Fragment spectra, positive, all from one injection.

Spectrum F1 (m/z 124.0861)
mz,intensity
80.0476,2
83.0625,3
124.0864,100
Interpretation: Best ion formula, uncertain: C6H10N3+. This scan alone may not settle the call. RT 739 s.

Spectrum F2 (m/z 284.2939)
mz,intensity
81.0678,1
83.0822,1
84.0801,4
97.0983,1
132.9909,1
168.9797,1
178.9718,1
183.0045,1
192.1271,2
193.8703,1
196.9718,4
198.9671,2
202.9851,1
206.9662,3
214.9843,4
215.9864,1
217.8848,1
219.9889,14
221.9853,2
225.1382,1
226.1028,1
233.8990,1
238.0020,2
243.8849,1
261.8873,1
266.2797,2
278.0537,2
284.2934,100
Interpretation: Best ion formula, uncertain: C18H38NO+. RT 720 s.

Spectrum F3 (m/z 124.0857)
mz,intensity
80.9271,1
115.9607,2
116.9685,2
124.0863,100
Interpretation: Best ion formula, uncertain: C6H10N3+. This scan alone may not settle the call. RT 742 s.

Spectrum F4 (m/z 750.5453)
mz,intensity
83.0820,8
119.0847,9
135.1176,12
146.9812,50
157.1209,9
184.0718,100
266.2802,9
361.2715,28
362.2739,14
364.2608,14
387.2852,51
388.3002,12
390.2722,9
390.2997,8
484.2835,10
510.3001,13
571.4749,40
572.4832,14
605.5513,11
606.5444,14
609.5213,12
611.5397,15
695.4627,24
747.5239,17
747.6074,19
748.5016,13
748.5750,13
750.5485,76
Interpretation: Mass differences fit C2H8NO4P to 609.5213. Fragments with one fitting formula: 119.0847 C9H11+. RT 714 s.

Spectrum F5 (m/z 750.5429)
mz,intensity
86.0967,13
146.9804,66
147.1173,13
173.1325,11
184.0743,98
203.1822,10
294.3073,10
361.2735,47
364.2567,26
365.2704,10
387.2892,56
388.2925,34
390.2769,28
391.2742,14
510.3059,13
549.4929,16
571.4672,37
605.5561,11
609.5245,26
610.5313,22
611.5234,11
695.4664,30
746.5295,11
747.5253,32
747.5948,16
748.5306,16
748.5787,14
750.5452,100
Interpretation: Mass differences fit C2H8NO4P to 609.5245. Fragments with one fitting formula: 173.1325 C13H17+, 86.0967 C5H12N+. RT 715 s.

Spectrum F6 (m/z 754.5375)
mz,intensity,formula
95.0854,5,C7H11+
107.0880,7,
117.0902,5,C6H13O2+
146.9811,85,
184.0715,35,C5H15NO4P+
279.2666,8,C19H35O+
307.3003,6,
361.2753,30,C26H35N+•
362.2675,5,C22H36NO3+
387.2881,19,C25H39O3+
388.2929,12,C21H43NO3P+
392.2918,18,
549.4888,36,C38H63NO+•
552.5098,9,C38H66NO+
571.4714,23,
572.4649,5,C36H62NO4+
573.4870,10,
610.5275,10,C37H73NO3P+
695.4629,33,C39H68O8P+ (C3H9N lost)
696.4624,10,C39H69O8P+•
697.4747,14,C39H70O8P+ (C3H7N lost)
698.4545,5,
698.4946,6,
750.5527,6,
751.4852,5,
751.5463,19,
752.5611,23,
754.5319,100,C42H77NO8P+ precursor
Interpretation: Best ion formula, uncertain: C42H77NO8P+. Confidence 0.58. RT 715 s.

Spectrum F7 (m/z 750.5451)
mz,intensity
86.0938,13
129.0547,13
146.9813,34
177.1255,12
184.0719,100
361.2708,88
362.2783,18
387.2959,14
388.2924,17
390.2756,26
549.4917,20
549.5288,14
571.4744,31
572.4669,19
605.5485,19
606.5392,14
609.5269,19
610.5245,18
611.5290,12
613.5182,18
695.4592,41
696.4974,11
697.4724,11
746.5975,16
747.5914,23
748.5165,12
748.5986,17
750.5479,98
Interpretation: Mass differences fit C2H8NO4P to 609.5269. RT 729 s.

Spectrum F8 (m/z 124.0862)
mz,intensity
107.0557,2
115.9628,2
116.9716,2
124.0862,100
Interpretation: Best ion formula, uncertain: C6H10N3+. RT 741 s.

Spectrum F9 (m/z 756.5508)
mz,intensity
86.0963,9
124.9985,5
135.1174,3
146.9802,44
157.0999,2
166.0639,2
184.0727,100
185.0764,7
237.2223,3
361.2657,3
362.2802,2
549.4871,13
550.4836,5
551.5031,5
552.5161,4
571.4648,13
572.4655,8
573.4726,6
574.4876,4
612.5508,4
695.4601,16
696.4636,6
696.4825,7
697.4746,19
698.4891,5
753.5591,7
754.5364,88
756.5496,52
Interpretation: Ion C42H79NO8P+, likely [M+H]+ of C42H78NO8P; structure open. RT 717 s.

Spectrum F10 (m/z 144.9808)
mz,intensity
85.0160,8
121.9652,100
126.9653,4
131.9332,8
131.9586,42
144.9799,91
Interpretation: Best ion formula, uncertain: C2H7ClO3P+. Some main peaks are unassigned, so the spectrum may be mixed. RT 735 s.

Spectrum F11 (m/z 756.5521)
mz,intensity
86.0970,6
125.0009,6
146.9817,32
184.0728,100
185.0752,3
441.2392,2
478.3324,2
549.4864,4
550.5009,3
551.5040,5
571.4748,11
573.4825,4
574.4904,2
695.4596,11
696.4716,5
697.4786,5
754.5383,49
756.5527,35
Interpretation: Ion C42H79NO8P+, likely [M+H]+ of C42H78NO8P; structure open. RT 723 s.

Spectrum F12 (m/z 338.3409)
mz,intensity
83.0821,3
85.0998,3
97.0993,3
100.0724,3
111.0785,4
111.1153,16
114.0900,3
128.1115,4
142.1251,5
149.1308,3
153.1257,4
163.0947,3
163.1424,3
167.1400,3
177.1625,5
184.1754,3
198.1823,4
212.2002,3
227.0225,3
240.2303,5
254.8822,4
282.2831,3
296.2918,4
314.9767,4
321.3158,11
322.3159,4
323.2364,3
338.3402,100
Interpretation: Probably FA 22:1 amide, C22H43NO, as [M+H]+. RT 716 s.

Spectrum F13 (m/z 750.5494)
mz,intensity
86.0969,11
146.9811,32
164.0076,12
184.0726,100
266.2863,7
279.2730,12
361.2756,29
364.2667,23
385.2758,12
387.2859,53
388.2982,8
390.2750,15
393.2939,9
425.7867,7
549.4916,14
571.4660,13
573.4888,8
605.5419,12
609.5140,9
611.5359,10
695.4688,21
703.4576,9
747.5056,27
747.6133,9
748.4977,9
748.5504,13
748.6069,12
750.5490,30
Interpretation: Fragments with one fitting formula: 86.0969 C5H12N+. RT 713 s.

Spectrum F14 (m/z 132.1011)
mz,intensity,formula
86.0958,100,C5H12N+ (CH2O2 lost)
88.0026,10,
90.0559,7,
90.9834,4,
91.0054,5,
93.0005,4,
111.0192,16,
121.0236,6,
121.9663,3,
132.1016,68,C6H14NO2+ precursor
Interpretation: Ion C6H14NO2+, likely [M+H]+ of C6H13NO2; structure open. Class: Carboxylic acids and derivatives. This scan alone may not settle the call. Confidence 0.81. RT 714 s.
Ranked candidates for C6H13NO2 [M+H]+: 0.26 Leucine, CC(C)CC(N)C(=O)O; 0.05 Isoleucine, CCC(C)C(N)C(=O)O; 0.69 not listed

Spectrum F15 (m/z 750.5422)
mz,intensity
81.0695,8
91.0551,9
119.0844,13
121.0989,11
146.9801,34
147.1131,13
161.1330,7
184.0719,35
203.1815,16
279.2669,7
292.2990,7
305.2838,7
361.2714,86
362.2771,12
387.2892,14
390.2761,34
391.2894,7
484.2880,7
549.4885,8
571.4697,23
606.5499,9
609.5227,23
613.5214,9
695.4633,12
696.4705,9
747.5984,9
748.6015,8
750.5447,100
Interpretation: Mass differences fit C2H8NO4P to 609.5227. Fragments with one fitting formula: 119.0844 C9H11+, 81.0695 C6H9+. RT 725 s.

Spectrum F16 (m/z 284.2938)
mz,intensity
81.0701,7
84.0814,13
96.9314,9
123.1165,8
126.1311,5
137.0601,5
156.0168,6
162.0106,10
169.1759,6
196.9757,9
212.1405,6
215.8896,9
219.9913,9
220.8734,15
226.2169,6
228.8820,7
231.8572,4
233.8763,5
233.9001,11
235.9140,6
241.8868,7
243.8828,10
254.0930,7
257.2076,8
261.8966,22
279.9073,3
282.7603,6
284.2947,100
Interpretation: Best ion formula, uncertain: C18H38NO+. RT 722 s.

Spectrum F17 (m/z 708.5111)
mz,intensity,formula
97.0997,5,C7H13+
99.0794,5,C6H11O+
184.0118,7,
184.0730,97,C5H15NO4P+
185.0748,8,
195.1031,6,
326.9906,6,
327.0797,9,
383.1373,10,
439.2069,54,C19H36O9P+
440.2129,8,
477.7007,5,
495.2668,58,C23H44O9P+
496.2707,24,
506.0071,8,
551.3289,45,C27H52O9P+
552.3474,7,
607.3920,65,C31H60O9P+
608.4025,22,
609.4174,9,
663.3404,5,
663.4614,66,
664.4572,25,
665.4649,7,
705.4761,6,
705.5826,12,
706.5371,39,
708.5103,100,C37H75NO9P+ precursor
Interpretation: Best ion formula, uncertain: C37H75NO9P+. This scan alone may not settle the call. Confidence 0.75. RT 742 s.

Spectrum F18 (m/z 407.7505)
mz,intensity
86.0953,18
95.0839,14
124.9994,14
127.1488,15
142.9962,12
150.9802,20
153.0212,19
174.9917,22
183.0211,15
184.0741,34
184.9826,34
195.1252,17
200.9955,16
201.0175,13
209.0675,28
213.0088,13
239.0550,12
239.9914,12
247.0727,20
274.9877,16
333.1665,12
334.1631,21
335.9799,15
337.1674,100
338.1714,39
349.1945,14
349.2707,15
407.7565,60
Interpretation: Fragments with one fitting formula: 142.9962 C5H3O5+, 86.0953 C5H12N+. RT 739 s.

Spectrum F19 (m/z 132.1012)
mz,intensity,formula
86.0953,96,C5H12N+ (CH2O2 lost)
87.0967,2,
92.9037,5,
97.0082,6,
109.0196,5,
110.0182,6,
111.0203,6,
116.9715,5,
120.0239,6,
132.1008,100,C6H14NO2+ precursor
Interpretation: Ion C6H14NO2+, likely [M+H]+ of C6H13NO2; structure open. Class: Carboxylic acids and derivatives. This scan alone may not settle the call. Confidence 0.81. RT 712 s.
Ranked candidates for C6H13NO2 [M+H]+: 0.26 Leucine, CC(C)CC(N)C(=O)O; 0.05 Isoleucine, CCC(C)C(N)C(=O)O; 0.69 not listed

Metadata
Sample origin: Mus musculus
Instrument: maXis
Sample metadata: health: autism spectrum disorder model
Study: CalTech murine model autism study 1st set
